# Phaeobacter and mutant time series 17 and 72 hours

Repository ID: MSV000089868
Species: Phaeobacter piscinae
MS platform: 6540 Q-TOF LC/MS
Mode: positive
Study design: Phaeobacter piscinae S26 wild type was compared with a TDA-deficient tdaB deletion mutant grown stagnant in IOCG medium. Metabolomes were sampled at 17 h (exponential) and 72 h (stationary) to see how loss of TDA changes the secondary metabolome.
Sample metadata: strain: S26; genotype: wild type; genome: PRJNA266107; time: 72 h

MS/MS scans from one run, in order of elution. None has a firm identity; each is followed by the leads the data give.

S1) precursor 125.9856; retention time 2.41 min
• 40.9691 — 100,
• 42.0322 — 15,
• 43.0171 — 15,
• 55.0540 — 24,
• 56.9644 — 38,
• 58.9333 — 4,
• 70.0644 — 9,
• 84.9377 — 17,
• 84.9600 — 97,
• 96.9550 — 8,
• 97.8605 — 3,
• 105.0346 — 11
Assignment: Probably not a sample metabolite as such: calcium adduct ion, CaC3H4NO2+. Confidence 0.72.

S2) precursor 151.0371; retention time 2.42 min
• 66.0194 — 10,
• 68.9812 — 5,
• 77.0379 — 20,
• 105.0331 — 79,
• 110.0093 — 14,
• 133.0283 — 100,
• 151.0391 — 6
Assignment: Ion C8H7O3+, likely [M+H]+ of C8H6O3; structure open. Confidence 0.75.
Peak assignments: 151.0391 C8H7O3+ (precursor); 133.0283 C8H5O2+; 105.0331 C7H5O+; 77.0379 C6H5+

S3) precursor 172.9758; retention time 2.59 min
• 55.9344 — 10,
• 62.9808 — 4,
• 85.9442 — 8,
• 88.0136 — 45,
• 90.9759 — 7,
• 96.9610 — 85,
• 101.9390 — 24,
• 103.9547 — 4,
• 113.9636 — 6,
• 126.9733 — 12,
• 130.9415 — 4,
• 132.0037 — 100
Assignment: Reads as inorganic or metal-containing ion. Confidence 0.80.

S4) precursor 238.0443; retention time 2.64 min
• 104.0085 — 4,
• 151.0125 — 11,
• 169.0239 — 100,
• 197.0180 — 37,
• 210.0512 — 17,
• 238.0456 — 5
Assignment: Ranked ion formulas (unconfirmed): C9H8N3O5+ 0.77. If right, neutral C9H7N3O5, [M+H]+. Under C9H8N3O5+: main product ions: 210.0512 C8H8N3O4+, 197.0180 C7H5N2O5+, 169.0239 C6H5N2O4+.

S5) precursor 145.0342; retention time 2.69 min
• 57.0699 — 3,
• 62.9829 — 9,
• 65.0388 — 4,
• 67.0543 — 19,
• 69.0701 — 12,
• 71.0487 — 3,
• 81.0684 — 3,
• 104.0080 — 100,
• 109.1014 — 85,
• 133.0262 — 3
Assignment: Reads as inorganic or metal-containing ion. A better scan would help confirm this. Confidence 0.65.

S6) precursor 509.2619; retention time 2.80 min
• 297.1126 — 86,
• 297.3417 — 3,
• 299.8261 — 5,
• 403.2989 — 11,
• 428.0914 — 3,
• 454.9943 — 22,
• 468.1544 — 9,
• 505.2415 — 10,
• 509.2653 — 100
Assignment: Ion formula probably C29H37N2O6+. A better scan would help confirm this. Confidence 0.68.
Peak assignments: 509.2653 C29H37N2O6+ (precursor); 297.1126 C18H17O4+

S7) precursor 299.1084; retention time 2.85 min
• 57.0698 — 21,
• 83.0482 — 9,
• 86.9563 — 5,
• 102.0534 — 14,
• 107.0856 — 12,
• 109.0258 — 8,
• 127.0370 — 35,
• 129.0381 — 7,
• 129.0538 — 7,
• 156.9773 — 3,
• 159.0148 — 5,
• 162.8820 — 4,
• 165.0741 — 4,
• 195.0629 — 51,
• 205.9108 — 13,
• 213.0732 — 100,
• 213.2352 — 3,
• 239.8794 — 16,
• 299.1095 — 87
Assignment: Tentatively 3R-[3R-(3R-Hydroxybutyryloxy)-butyryloxy)buteric acid, CC(O)CC(=O)OC(C)CC(=O)OC(C)CC(=O)O (C12H20O7, [M+Na]+). Confidence 0.66.
Peak assignments: 299.1095 C12H20NaO7+ (precursor); 213.0732 C8H14NaO5+; 195.0629 C8H12NaO4+; 129.0538 C6H9O3+; 127.0370 C4H8NaO3+; 109.0258 C4H6NaO2+; 107.0856 C8H11+; 83.0482 C5H7O+; 57.0698 C4H9+
Candidates for C12H20O7 [M+Na]+, with the chance of each: 3R-[3R-(3R-Hydroxybutyryloxy)-butyryloxy)buteric acid, CC(O)CC(=O)OC(C)CC(=O)OC(C)CC(=O)O 0.66; something else 0.34

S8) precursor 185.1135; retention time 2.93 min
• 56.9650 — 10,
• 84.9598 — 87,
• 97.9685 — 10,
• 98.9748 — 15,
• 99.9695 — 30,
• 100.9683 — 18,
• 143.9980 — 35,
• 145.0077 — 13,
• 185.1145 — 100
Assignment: Reads as inorganic or metal-containing ion. A better scan would help confirm this. Confidence 0.70.

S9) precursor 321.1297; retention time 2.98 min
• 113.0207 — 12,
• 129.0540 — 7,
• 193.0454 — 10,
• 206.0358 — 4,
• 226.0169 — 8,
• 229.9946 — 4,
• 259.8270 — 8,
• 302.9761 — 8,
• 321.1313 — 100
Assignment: Ion formula probably C15H22NaO6+.

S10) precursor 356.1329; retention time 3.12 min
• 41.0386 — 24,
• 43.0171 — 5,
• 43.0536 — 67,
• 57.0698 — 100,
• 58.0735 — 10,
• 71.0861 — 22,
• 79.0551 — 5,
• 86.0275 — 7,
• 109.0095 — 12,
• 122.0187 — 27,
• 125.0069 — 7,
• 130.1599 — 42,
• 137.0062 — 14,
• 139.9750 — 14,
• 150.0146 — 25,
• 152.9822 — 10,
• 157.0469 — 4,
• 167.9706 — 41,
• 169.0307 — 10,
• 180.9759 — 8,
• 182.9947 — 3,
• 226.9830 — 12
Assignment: Low-mass fragments fit 130.1599 C8H20N+, 71.0861 C5H11+, 57.0698 C4H9+, 43.0536 C3H7+, 41.0386 C3H5+.

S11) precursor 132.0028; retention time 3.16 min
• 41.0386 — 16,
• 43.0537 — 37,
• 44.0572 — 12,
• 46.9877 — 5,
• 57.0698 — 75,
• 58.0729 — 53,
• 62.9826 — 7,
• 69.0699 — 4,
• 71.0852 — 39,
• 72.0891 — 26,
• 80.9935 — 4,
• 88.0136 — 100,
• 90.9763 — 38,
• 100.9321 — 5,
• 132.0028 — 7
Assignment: Probably not a sample metabolite as such: salt cluster ion, C3H4NO2Na2+. A better scan would help confirm this. Confidence 0.95.

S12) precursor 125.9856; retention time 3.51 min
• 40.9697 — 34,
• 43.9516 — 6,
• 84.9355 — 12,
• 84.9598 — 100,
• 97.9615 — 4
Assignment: Reads as inorganic or metal-containing ion. Confidence 0.80.

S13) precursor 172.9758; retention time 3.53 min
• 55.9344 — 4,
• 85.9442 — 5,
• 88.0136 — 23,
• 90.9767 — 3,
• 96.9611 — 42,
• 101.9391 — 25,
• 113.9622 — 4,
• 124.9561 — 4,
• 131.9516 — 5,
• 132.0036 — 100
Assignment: Reads as inorganic or metal-containing ion. Confidence 0.80.

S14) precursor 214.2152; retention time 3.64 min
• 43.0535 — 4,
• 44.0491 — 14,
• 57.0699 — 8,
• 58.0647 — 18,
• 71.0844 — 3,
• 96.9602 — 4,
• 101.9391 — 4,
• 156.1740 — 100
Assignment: Likely 4-(octylamino)pentan-2-one, CCCCCCCCNC(C)CC(C)=O (C13H27NO, [M+H]+). Likely class: Organooxygen compounds. Confidence 0.77.
Peak assignments: 156.1740 C10H22N+ (*C(C)NCCCCCCCC); 58.0647 C3H8N+; 57.0699 C4H9+ (*CCCC); 44.0491 C2H6N+; 43.0535 C3H7+
Candidates for C13H27NO [M+H]+, with the chance of each: 4-(octylamino)pentan-2-one, CCCCCCCCNC(C)CC(C)=O 0.77; something else 0.23

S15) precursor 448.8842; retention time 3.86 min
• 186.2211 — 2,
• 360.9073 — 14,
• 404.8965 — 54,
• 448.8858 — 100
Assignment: Ranked ion formulas (unconfirmed): C9H6O15PS2+ 0.12. Neutral losses: CO2 to 404.8965.

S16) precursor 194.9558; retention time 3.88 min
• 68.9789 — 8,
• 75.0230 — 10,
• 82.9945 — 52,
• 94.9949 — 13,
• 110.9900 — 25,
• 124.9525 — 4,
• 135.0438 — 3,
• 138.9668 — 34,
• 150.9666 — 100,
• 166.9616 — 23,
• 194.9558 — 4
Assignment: Likely Tropodithietic Acid, O=C(O)c1c(=O)cccc2ssc12 (C8H4O3S2, [M+H-H2O]+). Confidence 0.78.
Peak assignments: 194.9558 C8H3O2S2+ (precursor); 94.9949 C5H3S+
Candidates for C8H4O3S2 [M+H-H2O]+, with the chance of each: Tropodithietic Acid, O=C(O)c1c(=O)cccc2ssc12 0.78; something else 0.22

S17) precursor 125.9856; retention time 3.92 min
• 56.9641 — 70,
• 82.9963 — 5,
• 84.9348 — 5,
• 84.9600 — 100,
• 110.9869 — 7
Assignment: Reads as inorganic or metal-containing ion. Confidence 0.80.

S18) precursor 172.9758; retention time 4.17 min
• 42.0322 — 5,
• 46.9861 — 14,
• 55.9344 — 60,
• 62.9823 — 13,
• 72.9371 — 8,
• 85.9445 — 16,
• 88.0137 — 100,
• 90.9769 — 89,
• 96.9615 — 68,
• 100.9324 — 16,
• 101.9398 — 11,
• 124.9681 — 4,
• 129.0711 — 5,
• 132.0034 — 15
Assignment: Reads as inorganic or metal-containing ion. Confidence 0.80.

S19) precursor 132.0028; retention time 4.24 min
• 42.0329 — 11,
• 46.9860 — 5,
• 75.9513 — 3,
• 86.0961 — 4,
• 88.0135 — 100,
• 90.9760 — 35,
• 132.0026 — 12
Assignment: Reads as inorganic or metal-containing ion. A better scan would help confirm this. Confidence 0.78.

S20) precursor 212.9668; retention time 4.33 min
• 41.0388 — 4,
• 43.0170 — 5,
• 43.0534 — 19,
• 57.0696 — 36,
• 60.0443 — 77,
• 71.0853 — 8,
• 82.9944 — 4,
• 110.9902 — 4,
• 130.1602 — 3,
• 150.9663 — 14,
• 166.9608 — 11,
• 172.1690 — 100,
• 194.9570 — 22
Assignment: Composition C8H5O3S2+; not identified further. Much of the strong signal is not assigned to this ion.

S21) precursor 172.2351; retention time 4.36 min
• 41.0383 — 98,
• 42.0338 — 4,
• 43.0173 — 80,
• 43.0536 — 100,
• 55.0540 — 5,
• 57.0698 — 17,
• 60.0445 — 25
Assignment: No annotation.

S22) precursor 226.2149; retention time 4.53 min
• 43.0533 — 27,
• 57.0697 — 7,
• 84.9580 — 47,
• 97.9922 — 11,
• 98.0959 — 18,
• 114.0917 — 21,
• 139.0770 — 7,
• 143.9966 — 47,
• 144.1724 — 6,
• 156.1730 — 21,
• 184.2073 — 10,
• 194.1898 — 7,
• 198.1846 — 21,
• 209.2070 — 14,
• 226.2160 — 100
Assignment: Composition C14H28NO+; not identified further. A better scan would help confirm this.
